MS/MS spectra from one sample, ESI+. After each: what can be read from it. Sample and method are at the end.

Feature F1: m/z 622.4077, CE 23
184.073[100] [C5H15NO4P+]
228.961[5]
379.181[3]
622.408[50] [C31H61NO9P+ precursor]
Likely the lipid PC 23:1;O (C31H60NO9P, [M+H]+). RT 288 s.

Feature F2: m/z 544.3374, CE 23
104.107[61] [C5H14NO+]
115.847[5]
160.037[5]
184.073[8]
220.134[5] [C13H18NO2+]
228.965[33]
285.267[6]
310.879[5]
485.263[92] [C23H43NaO7P+ (C3H9N lost)]
518.991[6]
544.336[100] [C26H52NNaO7P+ precursor]
Likely the lipid LPC 18:1 (C26H52NO7P, [M+Na]+). RT 288 s.

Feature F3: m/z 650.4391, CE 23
184.073[100] [C5H15NO4P+]
650.439[35] [C33H65NO9P+ precursor]
C33H65NO9P+; most likely C33H64NO9P as [M+H]+. No structure assigned. Class: Glycerophospholipids. This scan alone may not settle the call. RT 288 s.

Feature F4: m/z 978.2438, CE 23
193.049[13] [C10H9O4+]
202.089[7]
217.981[4]
228.962[9]
326.075[5]
385.092[17] [C20H17O8+]
494.523[6]
947.615[5]
961.218[100] [C50H41O20+ (NH3 lost)]
962.223[7]
Likely O=C1OCCOC(=O)c2ccc(cc2)C(=O)OCCOC(=O)c2ccc(cc2)C(=O)OCCOC(=O)c2ccc(cc2)C(=O)OCCOC(=O)c2ccc(cc2)C(=O)OCCOC(=O)c2ccc1cc2 (C50H40O20, [M+NH4]+). RT 289 s.
Structure candidates for C50H40O20 [M+NH4]+, most likely first: O=C1OCCOC(=O)c2ccc(cc2)C(=O)OCCOC(=O)c2ccc(cc2)C(=O)OCCOC(=O)c2ccc(cc2)C(=O)OCCOC(=O)c2ccc(cc2)C(=O)OCCOC(=O)c2ccc1cc2 0.79; something else 0.21

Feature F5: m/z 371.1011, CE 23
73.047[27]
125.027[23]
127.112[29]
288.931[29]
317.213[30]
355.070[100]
Reads as siloxane background ion. This scan alone may not settle the call. RT 289 s.

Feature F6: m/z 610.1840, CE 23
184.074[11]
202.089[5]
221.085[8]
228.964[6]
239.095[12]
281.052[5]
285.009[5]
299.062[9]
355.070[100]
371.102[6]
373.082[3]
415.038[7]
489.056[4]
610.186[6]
Reads as siloxane background ion. RT 289 s.

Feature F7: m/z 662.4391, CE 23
184.073[100] [C5H15NO4P+]
662.439[33] [C34H65NO9P+ precursor]
C34H65NO9P+; most likely C34H66NO10P as [M+H-H2O]+. No structure assigned. This scan alone may not settle the call. RT 289 s.

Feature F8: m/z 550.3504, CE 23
184.073[100] [C5H15NO4P+]
550.349[16] [C27H53NO8P+ precursor]
A weak lead: PC 19:1, C27H52NO8P, [M+H]+. RT 292 s.

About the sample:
Organism or sample type: Homo sapiens
MS platform: Thermo Orbitrap Exploris 240
Study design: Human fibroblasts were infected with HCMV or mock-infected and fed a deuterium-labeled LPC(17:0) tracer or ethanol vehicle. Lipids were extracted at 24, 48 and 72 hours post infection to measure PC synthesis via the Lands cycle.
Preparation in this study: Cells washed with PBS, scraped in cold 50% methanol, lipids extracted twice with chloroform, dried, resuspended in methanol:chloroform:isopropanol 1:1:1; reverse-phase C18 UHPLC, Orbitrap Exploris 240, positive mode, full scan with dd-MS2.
Sample metadata: time: 72 hours post infection; strain: HFF-hTERT fibroblasts; treatment: HCMV infection (TB40/E-GFP); material: cultured fibroblast cells
Study: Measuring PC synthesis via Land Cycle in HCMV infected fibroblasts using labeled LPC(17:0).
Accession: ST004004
